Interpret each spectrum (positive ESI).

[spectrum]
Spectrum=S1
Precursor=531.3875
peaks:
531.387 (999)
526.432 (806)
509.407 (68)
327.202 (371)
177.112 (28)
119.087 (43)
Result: The ion is C27H56NaO8+. This ion alone may not settle the call. Elutes at 123 s.

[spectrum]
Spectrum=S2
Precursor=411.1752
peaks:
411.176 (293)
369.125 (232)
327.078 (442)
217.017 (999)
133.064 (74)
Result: Ion C24H28O4P+, likely [M+H]+ of C24H27O4P; structure open. Some main peaks are unassigned, so the spectrum may be mixed. Elutes at 130 s.

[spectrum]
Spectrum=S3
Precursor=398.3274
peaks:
398.327 (943) [C23H44NO4+ (precursor)]
301.291 (44) [C22H37+ (CH7NO4 lost)]
301.143 (133)
300.994 (62)
284.223 (999) [C16H30NO3+]
264.131 (267)
263.129 (178)
240.233 (52) [C15H30NO+]
208.106 (178)
207.102 (205) [C12H15O3+]
200.117 (44)
157.100 (36)
150.100 (40)
149.097 (43) [C10H13O+]
136.083 (119)
135.081 (180) [C9H11O+]
134.069 (63)
133.065 (92) [C9H9O+]
120.090 (90)
119.086 (148) [C9H11+]
107.087 (59)
101.023 (38)
85.030 (120)
Result: Tentative composition C23H44NO4+. Elutes at 71 s.

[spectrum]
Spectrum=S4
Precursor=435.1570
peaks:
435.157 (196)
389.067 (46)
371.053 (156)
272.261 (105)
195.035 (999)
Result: Tentative composition C24H28KO5+. This ion alone may not settle the call. Some main peaks are unassigned, so the spectrum may be mixed. Elutes at 68 s.

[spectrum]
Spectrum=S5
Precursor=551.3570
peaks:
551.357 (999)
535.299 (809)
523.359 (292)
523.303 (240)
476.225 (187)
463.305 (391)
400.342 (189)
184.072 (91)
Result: Tentative composition C29H52NaO8+. This ion alone may not settle the call. Elutes at 93 s.

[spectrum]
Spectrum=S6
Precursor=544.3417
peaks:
544.339 (961) [C28H51NO7P+ (precursor)]
526.330 (130) [C28H49NO6P+ (H2O lost)]
184.073 (999) [C5H15NO4P+]
Result: A weak lead: LPC 20:4, C28H50NO7P, [M+H]+. Elutes at 72 s.

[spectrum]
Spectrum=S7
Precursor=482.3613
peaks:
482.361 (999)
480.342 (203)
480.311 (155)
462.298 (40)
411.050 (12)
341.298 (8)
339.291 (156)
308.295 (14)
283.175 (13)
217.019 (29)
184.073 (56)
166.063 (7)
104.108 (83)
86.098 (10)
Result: Tentative composition C24H53NO6P+. This spectrum alone may not be enough to confirm it. Elutes at 115 s.

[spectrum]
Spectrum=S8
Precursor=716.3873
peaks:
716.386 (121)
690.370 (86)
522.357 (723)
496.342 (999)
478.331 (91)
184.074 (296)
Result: Ranked ion formulas (unconfirmed): C35H58NO14+ (score 0.18, explains 94%). Elutes at 101 s.

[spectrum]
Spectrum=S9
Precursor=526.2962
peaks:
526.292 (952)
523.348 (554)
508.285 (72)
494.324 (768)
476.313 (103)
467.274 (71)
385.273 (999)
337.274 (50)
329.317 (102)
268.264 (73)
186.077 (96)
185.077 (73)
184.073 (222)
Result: Tentative composition C27H45NO7P+. Elutes at 76 s.

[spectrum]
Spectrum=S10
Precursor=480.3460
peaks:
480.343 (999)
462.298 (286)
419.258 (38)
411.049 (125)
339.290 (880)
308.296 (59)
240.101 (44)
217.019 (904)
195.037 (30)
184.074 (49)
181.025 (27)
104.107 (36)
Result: Tentative composition C24H51NO6P+. Elutes at 115 s.

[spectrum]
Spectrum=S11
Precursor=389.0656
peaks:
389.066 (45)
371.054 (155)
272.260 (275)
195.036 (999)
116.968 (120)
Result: The ion at 195.036 would be the monomer if this is a proton-bound dimer. Neutral losses: H2O to 371.054. Elutes at 68 s.

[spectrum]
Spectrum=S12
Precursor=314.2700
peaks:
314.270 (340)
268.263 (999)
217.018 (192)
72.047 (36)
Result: Ranked ion formulas (unconfirmed): C18H36NO3+ (score 0.91, explains 47%). The first would be C18H35NO3 as [M+H]+. Elutes at 135 s.

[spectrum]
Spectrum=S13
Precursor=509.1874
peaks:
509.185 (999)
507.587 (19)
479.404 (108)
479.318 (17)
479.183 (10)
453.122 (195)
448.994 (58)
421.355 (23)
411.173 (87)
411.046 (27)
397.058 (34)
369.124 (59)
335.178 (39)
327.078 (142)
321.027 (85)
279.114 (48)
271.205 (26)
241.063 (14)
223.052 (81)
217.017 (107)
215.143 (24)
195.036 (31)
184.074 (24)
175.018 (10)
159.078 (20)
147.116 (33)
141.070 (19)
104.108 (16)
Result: By mass alone: 147.116 C11H15+, 141.070 C11H9+, 104.108 C5H14NO+. Elutes at 131 s.

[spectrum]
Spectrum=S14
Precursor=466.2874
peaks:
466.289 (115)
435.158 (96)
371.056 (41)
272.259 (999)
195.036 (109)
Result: Ranked ion formulas (unconfirmed): C29H41NO2P+ (score 0.17, explains 72%). Elutes at 68 s.

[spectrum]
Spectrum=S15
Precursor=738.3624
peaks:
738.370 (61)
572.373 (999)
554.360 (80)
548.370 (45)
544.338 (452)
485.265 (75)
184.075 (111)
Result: Ranked ion formulas (unconfirmed): C42H53NNaO9+ (score 0.20, explains 89%). Elutes at 111 s.

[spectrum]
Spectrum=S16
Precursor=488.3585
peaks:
488.361 (999) [C26H50NO7+ (precursor)]
471.332 (547) [C26H47O7+ (NH3 lost)]
471.289 (26)
455.254 (243)
446.022 (36)
398.329 (553) [C23H44NO4+ (C3H6O3 lost)]
398.206 (503)
398.165 (32)
359.206 (297) [C18H31O7+]
321.245 (43)
301.144 (37)
284.223 (216) [C16H30NO3+]
277.216 (161)
271.164 (25)
264.134 (88)
263.128 (55) [C15H19O4+]
253.144 (31) [C14H21O4+]
233.191 (46) [C16H25O+]
209.117 (46)
208.106 (52)
207.101 (47) [C12H15O3+]
177.113 (57)
165.090 (93)
149.097 (36) [C10H13O+]
147.080 (34) [C10H11O+]
133.086 (40)
89.061 (35)
57.072 (26)
Result: Tentative composition C26H50NO7+. This spectrum alone may not be enough to confirm it. Elutes at 71 s.

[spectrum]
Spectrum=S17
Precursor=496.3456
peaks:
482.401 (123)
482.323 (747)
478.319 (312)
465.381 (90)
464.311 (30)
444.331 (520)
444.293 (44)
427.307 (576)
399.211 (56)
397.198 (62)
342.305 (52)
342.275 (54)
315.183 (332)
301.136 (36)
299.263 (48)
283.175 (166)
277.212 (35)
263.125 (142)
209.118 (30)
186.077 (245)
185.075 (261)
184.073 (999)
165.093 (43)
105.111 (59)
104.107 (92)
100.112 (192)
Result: By mass alone: 104.107 C5H14NO+, 100.112 C6H14N+. Elutes at 73 s.

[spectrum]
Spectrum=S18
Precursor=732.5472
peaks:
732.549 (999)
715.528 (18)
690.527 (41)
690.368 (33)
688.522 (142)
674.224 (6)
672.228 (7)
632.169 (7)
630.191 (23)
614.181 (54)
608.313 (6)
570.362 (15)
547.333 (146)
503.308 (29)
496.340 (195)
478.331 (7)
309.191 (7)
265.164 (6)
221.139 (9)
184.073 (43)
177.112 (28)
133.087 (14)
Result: Tentative composition C36H78NO13+. This spectrum alone may not be enough to confirm it. Elutes at 92 s.

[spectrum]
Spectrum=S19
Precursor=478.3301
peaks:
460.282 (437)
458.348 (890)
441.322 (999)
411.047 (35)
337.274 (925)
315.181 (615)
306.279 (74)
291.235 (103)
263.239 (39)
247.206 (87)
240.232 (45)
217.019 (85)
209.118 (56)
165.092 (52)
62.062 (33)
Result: The ion is C24H49NO6P+. This ion alone may not settle the call. Elutes at 91 s.

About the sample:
Organism or sample type: Mus musculus
Study design: Agouti mouse dams were fed control, Mediterranean or western diets before and during pregnancy and lactation. Plasma lipidomics of offspring at about 10 months of age tests whether prenatal diet changes lipid composition and metabolic risk.
Sample metadata: method: QTOF positive mode; treatment: control diet (maternal); time: 10.4 months of age; material: plasma
Project: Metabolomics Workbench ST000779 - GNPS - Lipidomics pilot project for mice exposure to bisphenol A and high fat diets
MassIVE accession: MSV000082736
